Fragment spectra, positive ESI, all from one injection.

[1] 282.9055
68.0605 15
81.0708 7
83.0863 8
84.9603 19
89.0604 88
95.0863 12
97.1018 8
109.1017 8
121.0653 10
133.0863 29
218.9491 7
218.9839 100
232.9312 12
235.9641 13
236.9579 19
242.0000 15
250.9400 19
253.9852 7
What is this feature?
Fragments with one fitting formula: 81.0708 C6H9+. Observed at 20.8 min.

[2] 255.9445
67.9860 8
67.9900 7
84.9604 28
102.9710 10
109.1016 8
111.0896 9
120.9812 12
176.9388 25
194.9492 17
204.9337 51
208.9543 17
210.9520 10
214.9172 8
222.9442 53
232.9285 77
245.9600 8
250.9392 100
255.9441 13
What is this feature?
Likely inorganic or metal-containing ion. Estimated probability 0.80. Observed at 20.7 min.

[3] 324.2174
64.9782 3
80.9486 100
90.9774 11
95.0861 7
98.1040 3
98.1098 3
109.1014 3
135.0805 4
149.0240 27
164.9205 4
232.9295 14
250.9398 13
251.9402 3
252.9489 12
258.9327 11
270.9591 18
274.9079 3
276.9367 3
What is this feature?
Best ion formula, uncertain: C18H30NO4+. Much of the strong signal is not assigned to this ion. Observed at 21.0 min.

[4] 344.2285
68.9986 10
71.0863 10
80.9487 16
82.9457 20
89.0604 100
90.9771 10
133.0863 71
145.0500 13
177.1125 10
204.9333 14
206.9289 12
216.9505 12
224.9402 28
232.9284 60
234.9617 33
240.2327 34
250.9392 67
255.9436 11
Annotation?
[M+NH4]+ of C14H30O8; best candidate, uncertain: heptaethylene glycol, OCCOCCOCCOCCOCCOCCOCCO. Much of the strong signal is not assigned to this ion. Observed at 20.9 min.

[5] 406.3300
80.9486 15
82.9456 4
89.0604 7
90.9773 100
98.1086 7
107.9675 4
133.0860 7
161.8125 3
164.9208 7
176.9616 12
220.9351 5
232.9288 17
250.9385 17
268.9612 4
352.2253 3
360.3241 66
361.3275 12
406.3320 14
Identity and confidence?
The ion is C23H45NNaO3+. This ion alone may not settle the call. Much of the strong signal is not assigned to this ion. Observed at 20.8 min.

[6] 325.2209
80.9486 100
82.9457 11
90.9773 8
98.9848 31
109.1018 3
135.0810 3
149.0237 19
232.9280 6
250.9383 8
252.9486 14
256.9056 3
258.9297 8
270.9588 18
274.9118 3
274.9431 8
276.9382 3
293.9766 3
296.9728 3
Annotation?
Best ion formula, uncertain: C18H30NO4+. What was isolated is the M+1 isotope of that ion. Observed at 20.9 min.

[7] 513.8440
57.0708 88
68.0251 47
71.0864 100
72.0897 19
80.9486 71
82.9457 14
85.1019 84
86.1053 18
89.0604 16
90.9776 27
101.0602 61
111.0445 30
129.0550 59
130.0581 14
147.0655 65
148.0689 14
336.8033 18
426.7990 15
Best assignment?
Fragments with one fitting formula: 129.0550 C6H9O3+, 111.0445 C6H7O2+, 101.0602 C5H9O2+, 89.0604 C4H9O2+, 85.1019 C6H13+, 71.0864 C5H11+, 57.0708 C4H9+. Observed at 20.8 min.

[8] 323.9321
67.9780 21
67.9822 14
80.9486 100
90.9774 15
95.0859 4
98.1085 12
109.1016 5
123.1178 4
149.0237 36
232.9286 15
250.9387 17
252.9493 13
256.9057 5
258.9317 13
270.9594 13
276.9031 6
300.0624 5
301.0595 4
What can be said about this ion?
Likely inorganic or metal-containing ion. Estimated probability 0.80. Observed at 21.0 min.

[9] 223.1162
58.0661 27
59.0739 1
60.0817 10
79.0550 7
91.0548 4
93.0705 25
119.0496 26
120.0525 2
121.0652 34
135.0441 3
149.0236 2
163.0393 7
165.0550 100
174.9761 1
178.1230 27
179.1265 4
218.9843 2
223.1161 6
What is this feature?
Best ion formula, uncertain: C12H16NO3+. What was isolated is the M+1 isotope of that ion. Estimated probability 0.76. Observed at 21.0 min.

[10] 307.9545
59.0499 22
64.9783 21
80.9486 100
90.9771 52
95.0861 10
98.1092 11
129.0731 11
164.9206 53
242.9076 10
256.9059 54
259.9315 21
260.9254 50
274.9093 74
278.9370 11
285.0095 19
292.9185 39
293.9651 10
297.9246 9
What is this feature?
Likely inorganic or metal-containing ion. Estimated probability 0.80. Observed at 20.9 min.

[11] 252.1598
58.0661 7 C3H8N+
60.0817 11 C3H10N+
81.0708 7 C6H9+
93.0706 8 C7H9+
95.0862 11 C7H11+
98.9848 88
104.1075 49 C5H14NO+
107.0861 10 C8H11+
109.1015 8 C8H13+
121.1016 16 C9H13+
132.1024 9 C6H14NO2+
149.0964 12 C10H13O+
175.0757 6 C11H11O2+ loss of C3H11NO
193.0501 27
193.0864 100 C11H13O3+ loss of C3H9N
194.0898 12
197.1171 8 C11H17O3+ loss of C3H5N
252.1619 13 C14H22NO3+ precursor
Identity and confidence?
Best ion formula, uncertain: C14H22NO3+. This spectrum alone may not be enough to confirm it. Estimated probability 0.65. Observed at 20.9 min.

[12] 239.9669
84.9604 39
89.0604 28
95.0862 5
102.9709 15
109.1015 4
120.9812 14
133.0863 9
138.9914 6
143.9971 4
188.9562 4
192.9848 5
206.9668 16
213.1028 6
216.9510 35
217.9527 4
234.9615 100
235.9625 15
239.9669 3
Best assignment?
Probably not a sample metabolite as such: calcium adduct ion, CaC3H6NO9+. Estimated probability 0.59. Observed at 20.8 min.

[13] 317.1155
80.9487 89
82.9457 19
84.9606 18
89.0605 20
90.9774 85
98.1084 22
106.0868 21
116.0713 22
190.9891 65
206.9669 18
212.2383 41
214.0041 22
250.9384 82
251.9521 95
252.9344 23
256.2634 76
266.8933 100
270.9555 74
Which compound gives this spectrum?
Fragments with one fitting formula: 116.0713 C5H10NO2+, 106.0868 C4H12NO2+, 89.0605 C4H9O2+. Observed at 20.9 min.

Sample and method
Organism or sample type: Mus musculus
Mass spectrometer: Q Exactive Plus
Run details: material: cells; treatment: imidacloprid; strain: Neuro-2a
Data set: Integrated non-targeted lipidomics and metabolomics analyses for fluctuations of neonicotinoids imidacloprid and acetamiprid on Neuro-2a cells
